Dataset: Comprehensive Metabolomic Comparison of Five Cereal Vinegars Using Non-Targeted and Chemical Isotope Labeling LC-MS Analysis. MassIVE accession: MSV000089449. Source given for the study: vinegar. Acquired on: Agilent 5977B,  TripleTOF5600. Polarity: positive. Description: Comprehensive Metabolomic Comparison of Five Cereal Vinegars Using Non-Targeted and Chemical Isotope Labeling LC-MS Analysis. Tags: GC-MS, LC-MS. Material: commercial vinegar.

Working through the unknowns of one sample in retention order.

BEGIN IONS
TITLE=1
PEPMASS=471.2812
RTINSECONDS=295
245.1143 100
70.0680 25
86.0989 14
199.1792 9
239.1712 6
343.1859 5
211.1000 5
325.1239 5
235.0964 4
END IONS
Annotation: Best ion formula, uncertain: C22H39N4O7+. This spectrum alone may not be enough to confirm it.
Peaks:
239.1712: C8H23N4O4+
245.1143: C10H17N2O5+
343.1859: C16H27N2O6+

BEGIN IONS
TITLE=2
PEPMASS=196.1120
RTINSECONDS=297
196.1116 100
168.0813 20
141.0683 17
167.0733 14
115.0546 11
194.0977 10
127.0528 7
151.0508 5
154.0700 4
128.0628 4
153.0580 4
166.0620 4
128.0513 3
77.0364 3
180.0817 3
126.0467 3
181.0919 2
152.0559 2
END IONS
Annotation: Best ion formula, uncertain: C14H14N+. This spectrum alone may not be enough to confirm it.
Peaks:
115.0546: C9H7+
126.0467: C10H6+•
128.0628: C10H8+•
153.0580: C11H7N+•
167.0733: C12H9N+•
168.0813: C12H10N+
180.0817: C13H10N+
196.1116: C14H14N+ (precursor)

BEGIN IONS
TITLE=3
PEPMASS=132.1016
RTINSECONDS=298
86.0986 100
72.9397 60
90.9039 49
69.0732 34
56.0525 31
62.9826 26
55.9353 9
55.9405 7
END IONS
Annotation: Best ion formula, uncertain: C6H14NO2+. This spectrum alone may not be enough to confirm it. Much of the strong signal is not assigned to this ion.

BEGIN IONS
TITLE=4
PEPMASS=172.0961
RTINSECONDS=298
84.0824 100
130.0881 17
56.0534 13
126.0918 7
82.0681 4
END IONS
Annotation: Best ion formula, uncertain: C8H14NO3+. This spectrum alone may not be enough to confirm it. Much of the strong signal is not assigned to this ion.

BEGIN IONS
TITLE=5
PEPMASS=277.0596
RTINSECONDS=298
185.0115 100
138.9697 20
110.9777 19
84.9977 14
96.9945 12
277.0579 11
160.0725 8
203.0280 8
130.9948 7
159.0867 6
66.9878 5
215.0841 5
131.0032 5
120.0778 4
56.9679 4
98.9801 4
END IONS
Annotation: Likely metal adduct ion.

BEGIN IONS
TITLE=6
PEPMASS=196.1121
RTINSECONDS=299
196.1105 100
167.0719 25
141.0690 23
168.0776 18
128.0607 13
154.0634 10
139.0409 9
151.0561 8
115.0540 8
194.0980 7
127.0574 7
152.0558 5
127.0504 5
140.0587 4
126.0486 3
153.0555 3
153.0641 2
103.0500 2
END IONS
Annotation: Neutral losses: C2H7N to 151.0561. By mass alone: 153.0555 C8H9O3+, 115.0540 C9H7+. Formula: undetermined. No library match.

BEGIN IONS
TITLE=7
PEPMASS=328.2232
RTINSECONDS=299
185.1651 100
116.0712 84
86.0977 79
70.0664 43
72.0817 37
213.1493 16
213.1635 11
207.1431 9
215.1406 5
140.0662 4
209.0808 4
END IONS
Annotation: Tentatively Leu-Val-Pro, CC(C)CC(N)C(=O)NC(C(=O)N1CCCC1C(=O)O)C(C)C or a related isomer (C16H29N3O4, [M+H]+).
Ranked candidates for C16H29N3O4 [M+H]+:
10% Ile-Val-Pro, CCC(C)C(N)C(=O)NC(C(=O)N1CCCC1C(=O)O)C(C)C
8% Val-Ile-Pro, CCC(C)C(NC(=O)C(N)C(C)C)C(=O)N1CCCC1C(=O)O
6% Leu-Val-Pro, CC(C)CC(N)C(=O)NC(C(=O)N1CCCC1C(=O)O)C(C)C
4% Val-Leu-Pro, CC(C)CC(NC(=O)C(N)C(C)C)C(=O)N1CCCC1C(=O)O
72% other
Peaks:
70.0664: C4H8N+
72.0817: C4H10N+
86.0977: C5H12N+
116.0712: C5H10NO2+
185.1651: C10H21N2O+
213.1493: C12H21O3+
215.1406: C10H19N2O3+

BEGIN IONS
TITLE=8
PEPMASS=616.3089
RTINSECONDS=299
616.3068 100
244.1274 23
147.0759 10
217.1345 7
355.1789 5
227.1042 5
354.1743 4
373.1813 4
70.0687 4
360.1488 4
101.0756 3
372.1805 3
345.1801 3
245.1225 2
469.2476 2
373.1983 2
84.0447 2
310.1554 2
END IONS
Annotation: By mass alone: 147.0759 C5H11N2O3+, 84.0447 C4H6NO+. Formula: undetermined. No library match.

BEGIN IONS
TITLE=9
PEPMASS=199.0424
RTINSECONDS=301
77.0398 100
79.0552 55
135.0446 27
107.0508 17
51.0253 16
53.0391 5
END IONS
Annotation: C9H11O3S+; most likely C9H10O3S as [M+H]+. No structure assigned.
Ranked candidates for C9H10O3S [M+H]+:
21% 2-(methylsulfinylmethyl)benzoic acid, CS(=O)Cc1ccccc1C(=O)O
79% other
Peaks:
53.0391: C4H5+
77.0398: C6H5+
79.0552: C6H7+
135.0446: C8H7O2+

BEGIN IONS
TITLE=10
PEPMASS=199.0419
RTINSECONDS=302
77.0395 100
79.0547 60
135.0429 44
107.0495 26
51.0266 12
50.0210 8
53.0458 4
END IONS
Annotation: C9H11O3S+; most likely C9H10O3S as [M+H]+. No structure assigned.
Ranked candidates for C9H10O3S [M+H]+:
21% 2-(methylsulfinylmethyl)benzoic acid, CS(=O)Cc1ccccc1C(=O)O
79% other
Peaks:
77.0395: C6H5+
79.0547: C6H7+
107.0495: C7H7O+

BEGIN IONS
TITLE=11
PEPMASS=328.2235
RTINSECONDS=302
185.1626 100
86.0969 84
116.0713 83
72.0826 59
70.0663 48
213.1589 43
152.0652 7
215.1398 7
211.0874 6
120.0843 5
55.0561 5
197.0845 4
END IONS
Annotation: Ion formula C16H30N3O4+; adduct and structure open.
Peaks:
70.0663: C4H8N+
86.0969: C5H12N+
116.0713: C5H10NO2+
213.1589: C11H21N2O2+
215.1398: C10H19N2O3+

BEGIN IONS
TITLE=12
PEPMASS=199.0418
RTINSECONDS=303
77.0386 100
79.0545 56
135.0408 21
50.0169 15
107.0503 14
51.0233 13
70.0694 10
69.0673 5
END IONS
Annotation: C9H11O3S+; most likely C9H10O3S as [M+H]+. No structure assigned.
Ranked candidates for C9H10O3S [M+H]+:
21% 2-(methylsulfinylmethyl)benzoic acid, CS(=O)Cc1ccccc1C(=O)O
79% other
Peaks:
51.0233: C4H3+
77.0386: C6H5+
79.0545: C6H7+
107.0503: C7H7O+

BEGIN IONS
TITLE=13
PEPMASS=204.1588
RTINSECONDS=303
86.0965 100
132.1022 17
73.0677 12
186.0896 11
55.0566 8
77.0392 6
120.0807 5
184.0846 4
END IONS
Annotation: Best ion formula, uncertain: C10H22NO3+. This spectrum alone may not be enough to confirm it.
Peaks:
77.0392: C6H5+
86.0965: C5H12N+
120.0807: C8H10N+
132.1022: C6H14NO2+

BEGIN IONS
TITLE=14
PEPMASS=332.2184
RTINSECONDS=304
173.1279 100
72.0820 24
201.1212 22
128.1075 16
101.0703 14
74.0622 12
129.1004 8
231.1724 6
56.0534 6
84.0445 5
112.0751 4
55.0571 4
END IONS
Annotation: C15H30N3O5+; most likely C15H29N3O5 as [M+H]+. No structure assigned.
Ranked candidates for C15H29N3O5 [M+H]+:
20% Thr-Val-Leu, CC(C)CC(NC(=O)C(NC(=O)C(N)C(C)O)C(C)C)C(=O)O
14% Thr-Val-Ile, CCC(C)C(NC(=O)C(NC(=O)C(N)C(C)O)C(C)C)C(=O)O
66% other
Peaks:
72.0820: C4H10N+
84.0445: C4H6NO+
101.0703: C4H9N2O+
112.0751: C6H10NO+
128.1075: C7H14NO+
173.1279: C8H17N2O2+

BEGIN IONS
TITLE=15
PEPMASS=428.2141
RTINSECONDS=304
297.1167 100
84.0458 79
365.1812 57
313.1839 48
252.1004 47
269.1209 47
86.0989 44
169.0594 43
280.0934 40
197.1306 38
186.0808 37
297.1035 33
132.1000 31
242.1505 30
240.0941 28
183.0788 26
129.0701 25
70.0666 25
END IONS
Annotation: Ion formula C21H31N3NaO5+; adduct and structure open. Another ion of the same compound would help confirm this.
